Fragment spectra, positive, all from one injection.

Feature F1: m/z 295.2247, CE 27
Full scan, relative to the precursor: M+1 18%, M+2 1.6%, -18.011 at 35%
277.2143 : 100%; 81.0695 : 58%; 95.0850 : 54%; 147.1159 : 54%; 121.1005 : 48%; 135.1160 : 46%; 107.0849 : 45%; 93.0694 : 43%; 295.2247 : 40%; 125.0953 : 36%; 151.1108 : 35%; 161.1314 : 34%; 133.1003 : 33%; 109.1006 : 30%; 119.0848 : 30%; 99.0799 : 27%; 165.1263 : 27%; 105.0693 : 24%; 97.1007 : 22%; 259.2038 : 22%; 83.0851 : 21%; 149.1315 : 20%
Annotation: Tentative composition C18H31O3+. Observed at 1.0 min.
Annotated peaks: 81.0695 C6H9+ | 83.0851 C6H11+ | 93.0694 C7H9+ | 95.0850 C7H11+ | 97.1007 C7H13+ | 99.0799 C6H11O+ | 105.0693 C8H9+ | 107.0849 C8H11+ | 109.1006 C8H13+ | 119.0848 C9H11+ | 121.1005 C9H13+ | 125.0953 C8H13O+ | 133.1003 C10H13+ | 135.1160 C10H15+ | 147.1159 C11H15+ | 149.1315 C11H17+ | 151.1108 C10H15O+ | 161.1314 C12H17+ | 165.1263 C11H17O+ | 259.2038 C18H27O+ | 277.2143 C18H29O2+ | 295.2247 precursor

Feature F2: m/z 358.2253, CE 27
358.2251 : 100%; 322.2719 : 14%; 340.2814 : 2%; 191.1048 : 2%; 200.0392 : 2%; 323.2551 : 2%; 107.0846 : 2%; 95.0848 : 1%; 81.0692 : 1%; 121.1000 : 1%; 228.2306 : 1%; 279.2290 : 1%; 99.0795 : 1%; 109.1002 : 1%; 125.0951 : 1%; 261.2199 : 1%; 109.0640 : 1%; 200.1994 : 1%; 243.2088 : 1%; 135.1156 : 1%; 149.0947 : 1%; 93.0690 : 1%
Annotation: Fragments with one fitting formula: 135.1156 C10H15+, 125.0951 C8H13O+, 121.1000 C9H13+, 109.1002 C8H13+, 109.0640 C7H9O+, 107.0846 C8H11+, 99.0795 C6H11O+, 95.0848 C7H11+, 93.0690 C7H9+, 81.0692 C6H9+. The spectrum may be mixed. Observed at 1.0 min.

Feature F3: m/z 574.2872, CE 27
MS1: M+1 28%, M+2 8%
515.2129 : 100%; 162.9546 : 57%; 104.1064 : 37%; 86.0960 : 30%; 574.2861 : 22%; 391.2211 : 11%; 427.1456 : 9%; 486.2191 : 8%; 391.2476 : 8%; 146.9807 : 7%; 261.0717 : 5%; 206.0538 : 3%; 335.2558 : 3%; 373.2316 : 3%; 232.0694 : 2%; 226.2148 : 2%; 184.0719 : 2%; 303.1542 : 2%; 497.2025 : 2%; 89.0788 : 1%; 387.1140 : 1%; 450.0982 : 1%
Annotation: Fragments with one fitting formula: 104.1064 C5H14NO+, 86.0960 C5H12N+. Often a marker: 104.1064 (choline); isomers are possible. Observed at 1.0 min.

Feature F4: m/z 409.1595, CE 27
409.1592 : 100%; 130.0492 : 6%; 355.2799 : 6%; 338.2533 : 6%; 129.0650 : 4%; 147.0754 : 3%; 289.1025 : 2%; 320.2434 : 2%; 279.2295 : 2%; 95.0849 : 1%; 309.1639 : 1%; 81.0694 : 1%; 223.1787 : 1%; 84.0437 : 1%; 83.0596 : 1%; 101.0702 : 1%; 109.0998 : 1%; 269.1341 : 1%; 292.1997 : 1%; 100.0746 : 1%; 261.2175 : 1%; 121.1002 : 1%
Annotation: Fragments with one fitting formula: 147.0754 C5H11N2O3+, 130.0492 C5H8NO3+, 129.0650 C5H9N2O2+, 121.1002 C9H13+, 101.0702 C4H9N2O+, 95.0849 C7H11+, 84.0437 C4H6NO+, 83.0596 C4H7N2+, 81.0694 C6H9+. Often a marker: 84.0437 (glutamate or glutamine fragment); isomers are possible. The spectrum may be mixed. Observed at 1.0 min.

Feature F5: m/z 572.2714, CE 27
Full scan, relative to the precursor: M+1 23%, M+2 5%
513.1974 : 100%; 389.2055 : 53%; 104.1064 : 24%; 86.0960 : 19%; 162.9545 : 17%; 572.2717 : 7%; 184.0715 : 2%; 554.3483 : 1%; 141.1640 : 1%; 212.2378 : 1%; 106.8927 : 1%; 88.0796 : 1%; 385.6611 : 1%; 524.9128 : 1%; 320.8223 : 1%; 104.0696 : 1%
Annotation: Tentative formulas, best first: C22H49NNaO10P2+ (score 0.11, explains 78%). Fragments with one fitting formula: 104.1064 C5H14NO+, 86.0960 C5H12N+. Often a marker: 104.1064 (choline); isomers are possible. Observed at 1.0 min.

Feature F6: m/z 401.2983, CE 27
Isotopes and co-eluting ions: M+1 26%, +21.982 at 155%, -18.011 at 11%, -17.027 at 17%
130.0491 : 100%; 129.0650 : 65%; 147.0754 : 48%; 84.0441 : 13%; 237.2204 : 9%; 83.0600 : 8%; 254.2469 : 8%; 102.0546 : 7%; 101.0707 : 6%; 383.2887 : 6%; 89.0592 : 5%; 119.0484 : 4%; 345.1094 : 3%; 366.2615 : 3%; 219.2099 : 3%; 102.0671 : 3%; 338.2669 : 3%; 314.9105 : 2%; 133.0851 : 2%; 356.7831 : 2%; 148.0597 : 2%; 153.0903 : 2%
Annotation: Fragments with one fitting formula: 147.0754 C5H11N2O3+, 130.0491 C5H8NO3+, 129.0650 C5H9N2O2+, 102.0546 C4H8NO2+, 101.0707 C4H9N2O+, 89.0592 C4H9O2+, 84.0441 C4H6NO+, 83.0600 C4H7N2+. Observed at 1.0 min.

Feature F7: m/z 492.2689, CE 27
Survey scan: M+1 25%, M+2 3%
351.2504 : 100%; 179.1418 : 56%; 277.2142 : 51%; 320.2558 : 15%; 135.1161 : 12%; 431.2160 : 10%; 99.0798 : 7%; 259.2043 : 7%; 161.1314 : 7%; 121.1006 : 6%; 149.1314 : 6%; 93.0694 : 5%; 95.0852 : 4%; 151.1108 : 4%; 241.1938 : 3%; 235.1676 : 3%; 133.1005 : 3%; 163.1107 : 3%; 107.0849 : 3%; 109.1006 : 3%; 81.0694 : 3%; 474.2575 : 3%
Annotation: Tentative formulas, best first: C25H38N3O7+ (score 0.18, explains 100%). Fragments with one fitting formula: 161.1314 C12H17+, 149.1314 C11H17+, 135.1161 C10H15+, 121.1006 C9H13+, 99.0798 C6H11O+. Observed at 1.0 min.

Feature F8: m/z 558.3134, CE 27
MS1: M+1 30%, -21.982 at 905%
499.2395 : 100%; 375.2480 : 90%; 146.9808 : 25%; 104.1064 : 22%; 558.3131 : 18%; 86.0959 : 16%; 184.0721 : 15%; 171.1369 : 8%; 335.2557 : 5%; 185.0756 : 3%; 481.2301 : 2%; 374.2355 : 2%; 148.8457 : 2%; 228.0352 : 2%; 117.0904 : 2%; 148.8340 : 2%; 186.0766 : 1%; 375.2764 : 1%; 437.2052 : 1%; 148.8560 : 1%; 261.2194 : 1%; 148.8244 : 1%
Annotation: Fragments with one fitting formula: 171.1369 C10H19O2+, 104.1064 C5H14NO+, 86.0959 C5H12N+. Often a marker: 104.1064 (choline); isomers are possible. Observed at 1.0 min.

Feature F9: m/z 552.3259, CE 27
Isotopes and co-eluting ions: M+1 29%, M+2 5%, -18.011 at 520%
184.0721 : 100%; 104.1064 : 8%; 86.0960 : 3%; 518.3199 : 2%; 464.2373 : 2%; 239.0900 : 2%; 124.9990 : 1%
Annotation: Tentative formulas, best first: C24H52NNaO9P+ (score 0.14, explains 100%). Fragments with one fitting formula: 104.1064 C5H14NO+. Observed at 1.0 min.

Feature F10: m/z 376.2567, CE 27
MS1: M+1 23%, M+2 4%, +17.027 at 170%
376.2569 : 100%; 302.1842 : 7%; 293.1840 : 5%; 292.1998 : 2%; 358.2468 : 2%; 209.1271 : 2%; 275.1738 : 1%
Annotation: Tentative formulas, best first: C19H35N3NaO3+ (score 0.15, explains 87%). Observed at 1.0 min.

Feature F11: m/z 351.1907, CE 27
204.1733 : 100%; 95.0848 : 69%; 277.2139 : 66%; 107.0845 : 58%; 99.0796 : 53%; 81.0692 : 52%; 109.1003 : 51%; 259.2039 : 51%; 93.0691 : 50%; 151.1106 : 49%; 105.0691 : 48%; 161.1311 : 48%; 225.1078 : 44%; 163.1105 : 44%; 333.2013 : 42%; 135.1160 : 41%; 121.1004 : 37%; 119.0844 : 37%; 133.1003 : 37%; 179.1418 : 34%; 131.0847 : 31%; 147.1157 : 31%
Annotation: Fragments with one fitting formula: 163.1105 C11H15O+, 161.1311 C12H17+, 151.1106 C10H15O+, 147.1157 C11H15+, 135.1160 C10H15+, 133.1003 C10H13+, 131.0847 C10H11+, 121.1004 C9H13+, 119.0844 C9H11+, 109.1003 C8H13+, 107.0845 C8H11+, 105.0691 C8H9+, 99.0796 C6H11O+, 95.0848 C7H11+, 93.0691 C7H9+, 81.0692 C6H9+. The spectrum may be mixed. Observed at 1.0 min.

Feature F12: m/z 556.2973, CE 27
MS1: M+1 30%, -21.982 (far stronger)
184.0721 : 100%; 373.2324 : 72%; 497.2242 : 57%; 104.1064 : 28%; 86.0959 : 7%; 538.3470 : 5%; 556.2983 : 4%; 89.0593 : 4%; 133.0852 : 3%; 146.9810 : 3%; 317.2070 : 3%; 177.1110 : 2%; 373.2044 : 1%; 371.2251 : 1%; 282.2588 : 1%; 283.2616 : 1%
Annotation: Fragments with one fitting formula: 104.1064 C5H14NO+, 86.0959 C5H12N+. Often a marker: 104.1064 (choline); isomers are possible. Observed at 1.1 min.

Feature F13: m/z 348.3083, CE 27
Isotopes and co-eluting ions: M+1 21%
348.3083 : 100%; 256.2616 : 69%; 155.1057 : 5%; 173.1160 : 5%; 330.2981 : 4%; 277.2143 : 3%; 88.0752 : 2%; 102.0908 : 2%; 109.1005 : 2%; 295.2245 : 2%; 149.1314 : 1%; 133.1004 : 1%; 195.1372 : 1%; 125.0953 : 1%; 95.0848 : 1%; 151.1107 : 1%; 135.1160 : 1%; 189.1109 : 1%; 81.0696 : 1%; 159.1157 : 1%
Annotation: Tentative composition C19H42NO4+. Observed at 1.1 min.
Annotated peaks: 155.1057 C9H15O2+ | 173.1160 C9H17O3+ | 256.2616 C16H34NO+ | 330.2981 C19H40NO3+ | 348.3083 precursor

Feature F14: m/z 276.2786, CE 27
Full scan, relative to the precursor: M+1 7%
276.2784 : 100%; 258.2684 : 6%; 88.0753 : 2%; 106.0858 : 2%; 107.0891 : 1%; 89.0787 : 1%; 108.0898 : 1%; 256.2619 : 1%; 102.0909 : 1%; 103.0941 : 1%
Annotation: Unknown. Observed at 1.1 min.

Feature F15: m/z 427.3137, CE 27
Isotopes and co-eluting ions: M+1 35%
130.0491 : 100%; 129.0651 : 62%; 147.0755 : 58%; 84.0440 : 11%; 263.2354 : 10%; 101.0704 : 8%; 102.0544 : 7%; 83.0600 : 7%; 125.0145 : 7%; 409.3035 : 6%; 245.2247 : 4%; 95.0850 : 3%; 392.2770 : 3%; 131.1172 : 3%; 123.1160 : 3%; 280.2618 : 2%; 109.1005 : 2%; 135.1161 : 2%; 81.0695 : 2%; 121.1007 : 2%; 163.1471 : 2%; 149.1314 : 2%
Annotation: Fragments with one fitting formula: 147.0755 C5H11N2O3+, 130.0491 C5H8NO3+, 129.0651 C5H9N2O2+, 102.0544 C4H8NO2+, 101.0704 C4H9N2O+, 84.0440 C4H6NO+, 83.0600 C4H7N2+. Observed at 1.1 min.

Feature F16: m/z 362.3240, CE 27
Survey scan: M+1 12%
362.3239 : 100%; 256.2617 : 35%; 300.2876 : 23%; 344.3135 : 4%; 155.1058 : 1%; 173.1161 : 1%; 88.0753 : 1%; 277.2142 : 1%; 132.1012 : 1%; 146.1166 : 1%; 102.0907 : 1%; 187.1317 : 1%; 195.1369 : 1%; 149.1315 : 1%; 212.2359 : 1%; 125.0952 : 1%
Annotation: Tentative composition C20H44NO4+. Observed at 1.1 min.
Annotated peaks: 155.1058 C9H15O2+ | 256.2617 C16H34NO+ | 300.2876 C18H38NO2+ | 344.3135 C20H42NO3+ | 362.3239 precursor

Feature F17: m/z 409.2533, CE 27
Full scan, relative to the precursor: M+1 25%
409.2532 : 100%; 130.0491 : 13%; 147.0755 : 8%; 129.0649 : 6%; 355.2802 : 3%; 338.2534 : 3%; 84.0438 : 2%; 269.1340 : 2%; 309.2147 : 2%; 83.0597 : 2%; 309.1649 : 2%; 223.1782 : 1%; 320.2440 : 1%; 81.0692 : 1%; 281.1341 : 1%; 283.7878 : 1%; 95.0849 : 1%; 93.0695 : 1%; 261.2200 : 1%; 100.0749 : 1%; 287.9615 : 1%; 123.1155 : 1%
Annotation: Fragments with one fitting formula: 147.0755 C5H11N2O3+, 130.0491 C5H8NO3+, 129.0649 C5H9N2O2+, 100.0749 C5H10NO+, 95.0849 C7H11+, 93.0695 C7H9+, 84.0438 C4H6NO+, 83.0597 C4H7N2+, 81.0692 C6H9+. Often a marker: 84.0438 (glutamate or glutamine fragment); isomers are possible. Observed at 1.1 min.

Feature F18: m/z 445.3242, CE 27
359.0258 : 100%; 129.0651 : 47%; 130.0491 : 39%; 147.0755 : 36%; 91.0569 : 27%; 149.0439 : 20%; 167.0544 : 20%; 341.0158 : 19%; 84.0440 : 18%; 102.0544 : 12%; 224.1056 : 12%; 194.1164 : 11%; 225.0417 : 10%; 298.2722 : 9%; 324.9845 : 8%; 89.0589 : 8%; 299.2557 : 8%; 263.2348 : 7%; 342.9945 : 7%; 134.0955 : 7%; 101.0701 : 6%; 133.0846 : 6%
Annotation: Fragments with one fitting formula: 149.0439 C5H9O5+, 147.0755 C5H11N2O3+, 134.0955 C9H12N+, 130.0491 C5H8NO3+, 129.0651 C5H9N2O2+, 102.0544 C4H8NO2+, 101.0701 C4H9N2O+, 89.0589 C4H9O2+, 84.0440 C4H6NO+. Often a marker: 84.0440 (glutamate or glutamine fragment); isomers are possible. The spectrum may be mixed. Observed at 1.1 min.

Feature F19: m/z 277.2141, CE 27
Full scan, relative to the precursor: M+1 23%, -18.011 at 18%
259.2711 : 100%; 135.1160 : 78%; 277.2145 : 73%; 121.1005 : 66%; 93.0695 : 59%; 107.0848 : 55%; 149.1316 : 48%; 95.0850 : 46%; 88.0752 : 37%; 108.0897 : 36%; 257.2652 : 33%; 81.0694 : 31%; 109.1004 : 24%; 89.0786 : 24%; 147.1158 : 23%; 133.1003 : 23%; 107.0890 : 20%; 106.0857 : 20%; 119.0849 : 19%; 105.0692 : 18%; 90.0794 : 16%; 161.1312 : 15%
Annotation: Tentative composition C18H29O2+. Observed at 1.1 min.
Annotated peaks: 81.0694 C6H9+ | 93.0695 C7H9+ | 95.0850 C7H11+ | 105.0692 C8H9+ | 107.0848 C8H11+ | 109.1004 C8H13+ | 119.0849 C9H11+ | 121.1005 C9H13+ | 133.1003 C10H13+ | 135.1160 C10H15+ | 147.1158 C11H15+ | 149.1316 C11H17+ | 161.1312 C12H17+ | 277.2145 precursor

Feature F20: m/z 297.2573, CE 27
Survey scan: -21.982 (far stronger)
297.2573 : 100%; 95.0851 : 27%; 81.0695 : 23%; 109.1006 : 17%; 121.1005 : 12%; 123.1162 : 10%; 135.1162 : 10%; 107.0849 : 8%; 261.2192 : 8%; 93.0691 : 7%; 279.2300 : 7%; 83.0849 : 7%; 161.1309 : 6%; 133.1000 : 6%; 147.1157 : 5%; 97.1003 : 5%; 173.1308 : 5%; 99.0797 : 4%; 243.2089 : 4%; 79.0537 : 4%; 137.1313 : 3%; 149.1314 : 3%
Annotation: Fragments with one fitting formula: 149.1314 C11H17+, 147.1157 C11H15+, 137.1313 C10H17+, 135.1162 C10H15+, 133.1000 C10H13+, 123.1162 C9H15+, 121.1005 C9H13+, 109.1006 C8H13+, 107.0849 C8H11+, 97.1003 C7H13+, 95.0851 C7H11+, 93.0691 C7H9+, 83.0849 C6H11+, 81.0695 C6H9+, 79.0537 C6H7+. Observed at 1.1 min.

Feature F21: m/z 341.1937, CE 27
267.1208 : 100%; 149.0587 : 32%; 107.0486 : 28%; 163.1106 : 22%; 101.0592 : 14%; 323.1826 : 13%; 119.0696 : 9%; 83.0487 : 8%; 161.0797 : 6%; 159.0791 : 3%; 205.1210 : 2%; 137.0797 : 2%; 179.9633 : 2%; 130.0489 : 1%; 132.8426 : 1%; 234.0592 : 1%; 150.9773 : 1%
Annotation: Fragments with one fitting formula: 163.1106 C11H15O+, 119.0696 C5H11O3+, 107.0486 C7H7O+, 101.0592 C5H9O2+, 83.0487 C5H7O+. Observed at 1.1 min.

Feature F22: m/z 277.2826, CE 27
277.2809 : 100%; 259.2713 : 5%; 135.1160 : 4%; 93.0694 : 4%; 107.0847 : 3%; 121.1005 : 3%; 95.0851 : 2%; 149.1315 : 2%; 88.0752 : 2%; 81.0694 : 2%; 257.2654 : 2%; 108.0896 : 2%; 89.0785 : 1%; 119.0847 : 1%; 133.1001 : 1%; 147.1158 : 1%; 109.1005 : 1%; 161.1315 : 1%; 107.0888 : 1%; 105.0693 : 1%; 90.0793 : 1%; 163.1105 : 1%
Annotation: Losses from the precursor: H2O to 259.2713. The spectrum may be mixed. Observed at 1.1 min.

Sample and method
Organism or sample type: Helicoverpa armigera
Acquired on: Thermo Fusion Tribrid Orbitrap
Material: whole larvae
Treatment: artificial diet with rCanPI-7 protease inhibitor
Medium: artificial diet
Method: positive mode
Time: early response (0.5-6 h)
This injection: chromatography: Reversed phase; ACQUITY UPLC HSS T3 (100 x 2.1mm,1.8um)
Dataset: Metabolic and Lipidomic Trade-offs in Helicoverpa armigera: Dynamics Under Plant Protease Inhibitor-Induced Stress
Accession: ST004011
